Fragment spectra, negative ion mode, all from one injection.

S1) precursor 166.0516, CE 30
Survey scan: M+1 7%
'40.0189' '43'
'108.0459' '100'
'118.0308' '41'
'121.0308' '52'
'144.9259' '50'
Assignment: Ion C8H8NO3-, likely [M-H]- of C8H9NO3; structure open. tR 3.4 min.
Possible structures for C8H9NO3 [M-H]- (probability): Pyridoxal, Cc1ncc(CO)c(C=O)c1O 0.30; Isopyridoxal, Cc1ncc(C=O)c(CO)c1O 0.04; other 0.66
Peak formulas, by exact mass: m/z 40.0189 C2H2N-; m/z 108.0459 C6H6NO-; m/z 118.0308 C7H4NO-; m/z 121.0308 C7H5O2-

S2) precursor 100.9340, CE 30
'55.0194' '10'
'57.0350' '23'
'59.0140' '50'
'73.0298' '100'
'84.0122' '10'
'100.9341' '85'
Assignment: No confident formula. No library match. The spectrum may be mixed. tR 3.5 min.

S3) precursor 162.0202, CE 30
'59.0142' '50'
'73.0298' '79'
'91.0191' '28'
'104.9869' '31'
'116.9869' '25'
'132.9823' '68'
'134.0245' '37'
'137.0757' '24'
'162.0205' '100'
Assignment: Best ion formula, uncertain: C8H4NO3-. Much of the strong signal is not assigned to this ion. tR 3.5 min.

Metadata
Acquired on: Thermo Orbitrap Exploris 120
Method: negative ion mode
Strain: isolate BR2
Material: sterilized milk culture
Group: thermophile
Treatment: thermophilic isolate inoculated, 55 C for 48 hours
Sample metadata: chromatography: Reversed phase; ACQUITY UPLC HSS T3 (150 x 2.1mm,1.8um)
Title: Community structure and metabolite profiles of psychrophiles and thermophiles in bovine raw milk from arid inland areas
